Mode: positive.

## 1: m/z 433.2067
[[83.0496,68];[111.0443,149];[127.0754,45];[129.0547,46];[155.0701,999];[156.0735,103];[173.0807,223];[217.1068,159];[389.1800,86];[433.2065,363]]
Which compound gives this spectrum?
[M+H]+ of C20H32O10; best candidate, uncertain: 1,4,7,14,17,20-hexaoxacyclohexacosane-8,13,21,26-tetrone, O=C1CCCCC(=O)OCCOCCOC(=O)CCCCC(=O)OCCOCCO1. Class: Carboxylic acids and derivatives. (p = 0.67). Retention 688 s.
Candidates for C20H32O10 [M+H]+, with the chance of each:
1,4,7,14,17,20-hexaoxacyclohexacosane-8,13,21,26-tetrone, O=C1CCCCC(=O)OCCOCCOC(=O)CCCCC(=O)OCCOCCO1 (0.67)
other (0.33)
Assigned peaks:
m/z 83.0496 C5H7O+
m/z 111.0443 C6H7O2+
m/z 127.0754 C7H11O2+
m/z 129.0547 C6H9O3+
m/z 217.1068 C10H17O5+
m/z 389.1800 C18H29O9+ loss of C2H4O
m/z 433.2065 precursor

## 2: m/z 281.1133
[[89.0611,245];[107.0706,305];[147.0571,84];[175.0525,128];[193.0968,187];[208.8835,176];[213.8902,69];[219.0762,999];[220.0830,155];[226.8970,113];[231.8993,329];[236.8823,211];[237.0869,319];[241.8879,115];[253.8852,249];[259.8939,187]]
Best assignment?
Small ions: 107.0706 C4H11O3+, 89.0611 C4H9O2+. Possible markers: 89.0611 (polyethylene glycol unit). Formula: undetermined. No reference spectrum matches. Retention 690 s.

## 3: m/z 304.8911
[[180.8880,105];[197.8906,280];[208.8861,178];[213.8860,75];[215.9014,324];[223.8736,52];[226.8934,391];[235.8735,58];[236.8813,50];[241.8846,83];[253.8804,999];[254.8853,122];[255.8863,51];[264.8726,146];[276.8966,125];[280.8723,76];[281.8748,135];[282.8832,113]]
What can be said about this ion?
Reads as inorganic or metal-containing ion. (p = 0.80). Retention 692 s.

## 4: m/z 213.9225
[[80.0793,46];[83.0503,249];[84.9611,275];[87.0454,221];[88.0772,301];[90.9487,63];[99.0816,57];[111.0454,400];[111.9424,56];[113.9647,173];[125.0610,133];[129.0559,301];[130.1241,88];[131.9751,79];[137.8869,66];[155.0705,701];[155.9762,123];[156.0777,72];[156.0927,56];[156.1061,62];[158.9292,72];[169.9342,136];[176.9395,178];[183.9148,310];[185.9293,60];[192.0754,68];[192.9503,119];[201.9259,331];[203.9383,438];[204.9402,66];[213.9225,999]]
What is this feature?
Reads as iron adduct ion (FeC5H3N2O2Cl+). (p = 0.87). Retention 694 s.

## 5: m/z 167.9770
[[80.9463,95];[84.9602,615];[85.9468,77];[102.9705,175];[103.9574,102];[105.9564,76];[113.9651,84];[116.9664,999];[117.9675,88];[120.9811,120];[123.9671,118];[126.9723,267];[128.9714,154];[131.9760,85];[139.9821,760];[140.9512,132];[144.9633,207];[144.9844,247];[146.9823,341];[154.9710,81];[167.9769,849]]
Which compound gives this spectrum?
Reads as inorganic or metal-containing ion. (p = 0.80). Retention 694 s.

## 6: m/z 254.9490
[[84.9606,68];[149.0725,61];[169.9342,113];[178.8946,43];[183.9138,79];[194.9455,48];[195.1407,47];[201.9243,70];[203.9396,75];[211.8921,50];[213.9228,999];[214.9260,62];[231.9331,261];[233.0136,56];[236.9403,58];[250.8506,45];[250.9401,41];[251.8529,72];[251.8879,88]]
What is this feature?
Reads as inorganic or metal-containing ion. (p = 0.80). Retention 699 s.

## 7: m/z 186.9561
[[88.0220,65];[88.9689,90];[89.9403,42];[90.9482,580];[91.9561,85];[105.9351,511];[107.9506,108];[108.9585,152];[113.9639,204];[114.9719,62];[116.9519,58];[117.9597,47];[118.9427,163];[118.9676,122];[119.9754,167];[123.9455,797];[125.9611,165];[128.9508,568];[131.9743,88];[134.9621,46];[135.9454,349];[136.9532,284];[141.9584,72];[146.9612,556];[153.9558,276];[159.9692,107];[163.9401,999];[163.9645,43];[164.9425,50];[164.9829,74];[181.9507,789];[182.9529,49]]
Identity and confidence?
Reads as inorganic or metal-containing ion. (p = 0.80). Retention 701 s.

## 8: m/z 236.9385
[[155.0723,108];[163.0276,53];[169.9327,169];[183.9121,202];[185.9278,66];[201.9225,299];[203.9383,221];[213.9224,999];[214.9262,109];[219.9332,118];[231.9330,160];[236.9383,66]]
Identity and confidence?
Reads as inorganic or metal-containing ion. (p = 0.80). Retention 705 s.

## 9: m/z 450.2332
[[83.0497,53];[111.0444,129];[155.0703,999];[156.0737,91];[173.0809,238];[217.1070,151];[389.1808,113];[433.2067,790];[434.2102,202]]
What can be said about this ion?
[M+NH4]+ of C20H32O10, probably 1,4,7,14,17,20-hexaoxacyclohexacosane-8,13,21,26-tetrone, O=C1CCCCC(=O)OCCOCCOC(=O)CCCCC(=O)OCCOCCO1. Class: Carboxylic acids and derivatives. (p = 0.74). Retention 707 s.
Candidates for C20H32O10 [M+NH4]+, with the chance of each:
1,4,7,14,17,20-hexaoxacyclohexacosane-8,13,21,26-tetrone, O=C1CCCCC(=O)OCCOCCOC(=O)CCCCC(=O)OCCOCCO1 (0.74)
other (0.26)
Assigned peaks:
m/z 83.0497 C5H7O+
m/z 111.0444 C6H7O2+
m/z 217.1070 C10H17O5+
m/z 389.1808 C18H29O9+ loss of C2H7NO
m/z 433.2067 C20H33O10+ loss of NH3

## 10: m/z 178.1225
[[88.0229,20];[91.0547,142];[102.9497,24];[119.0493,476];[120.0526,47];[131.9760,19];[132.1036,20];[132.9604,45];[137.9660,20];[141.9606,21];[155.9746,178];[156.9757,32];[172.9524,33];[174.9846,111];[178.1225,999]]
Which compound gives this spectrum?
Best ion formula, uncertain: C11H16NO+. (p = 0.87). Retention 710 s.
Assigned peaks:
m/z 91.0547 C7H7+ loss of C4H9NO
m/z 119.0493 C8H7O+ loss of C3H9N
m/z 178.1225 precursor

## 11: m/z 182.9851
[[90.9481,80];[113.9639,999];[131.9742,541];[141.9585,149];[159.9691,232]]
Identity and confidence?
Reads as inorganic or metal-containing ion. (p = 0.80). Retention 711 s.

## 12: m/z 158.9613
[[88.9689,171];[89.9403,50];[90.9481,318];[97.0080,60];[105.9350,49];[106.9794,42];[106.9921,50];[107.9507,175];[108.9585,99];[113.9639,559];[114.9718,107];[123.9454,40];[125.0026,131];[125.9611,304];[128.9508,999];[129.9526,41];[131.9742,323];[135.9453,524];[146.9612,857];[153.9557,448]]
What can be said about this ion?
Reads as inorganic or metal-containing ion. (p = 0.80). Retention 713 s.

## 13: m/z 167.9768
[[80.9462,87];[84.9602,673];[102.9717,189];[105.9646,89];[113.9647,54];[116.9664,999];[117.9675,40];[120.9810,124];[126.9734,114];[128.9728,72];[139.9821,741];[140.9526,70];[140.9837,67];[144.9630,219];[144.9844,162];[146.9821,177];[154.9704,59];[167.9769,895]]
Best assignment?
Reads as inorganic or metal-containing ion. (p = 0.80). Retention 715 s.

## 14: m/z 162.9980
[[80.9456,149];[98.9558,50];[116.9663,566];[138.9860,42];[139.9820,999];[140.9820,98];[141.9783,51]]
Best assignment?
Reads as inorganic or metal-containing ion. (p = 0.80). Retention 715 s.

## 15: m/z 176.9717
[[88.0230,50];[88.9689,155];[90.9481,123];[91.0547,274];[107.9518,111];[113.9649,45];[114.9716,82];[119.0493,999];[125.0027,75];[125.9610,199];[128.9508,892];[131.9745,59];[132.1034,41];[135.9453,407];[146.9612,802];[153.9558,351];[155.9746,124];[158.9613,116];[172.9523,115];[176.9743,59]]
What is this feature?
Reads as inorganic or metal-containing ion. (p = 0.80). Retention 716 s.

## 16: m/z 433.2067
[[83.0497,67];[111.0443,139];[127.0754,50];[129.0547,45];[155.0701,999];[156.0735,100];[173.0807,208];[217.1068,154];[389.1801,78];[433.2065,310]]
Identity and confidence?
[M+H]+ of C20H32O10; best candidate, uncertain: 1,4,7,14,17,20-hexaoxacyclohexacosane-8,13,21,26-tetrone, O=C1CCCCC(=O)OCCOCCOC(=O)CCCCC(=O)OCCOCCO1. Class: Carboxylic acids and derivatives. (p = 0.67). Retention 716 s.
Candidates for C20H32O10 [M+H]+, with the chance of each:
1,4,7,14,17,20-hexaoxacyclohexacosane-8,13,21,26-tetrone, O=C1CCCCC(=O)OCCOCCOC(=O)CCCCC(=O)OCCOCCO1 (0.67)
other (0.33)
Assigned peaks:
m/z 83.0497 C5H7O+
m/z 111.0443 C6H7O2+
m/z 127.0754 C7H11O2+
m/z 129.0547 C6H9O3+
m/z 217.1068 C10H17O5+
m/z 389.1801 C18H29O9+ loss of C2H4O
m/z 433.2065 precursor

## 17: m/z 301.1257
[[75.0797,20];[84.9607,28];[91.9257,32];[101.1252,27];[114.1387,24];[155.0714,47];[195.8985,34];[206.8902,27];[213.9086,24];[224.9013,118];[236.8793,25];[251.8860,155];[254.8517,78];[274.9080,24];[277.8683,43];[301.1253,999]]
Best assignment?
Small ions: 75.0797 C4H11O+. Formula: undetermined. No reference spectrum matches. Retention 720 s.

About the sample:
Organism or sample type: Homo sapiens
Acquired on: Q Exactive
Study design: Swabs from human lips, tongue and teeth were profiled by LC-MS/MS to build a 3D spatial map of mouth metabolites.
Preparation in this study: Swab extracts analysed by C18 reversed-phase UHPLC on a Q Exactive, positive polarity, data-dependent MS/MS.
Method: C18 RP-UHPLC, Q Exactive, positive mode
Material: mouth swab
Data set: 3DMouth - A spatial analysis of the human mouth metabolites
Tags: Human, Swab, Mouth, Teeth
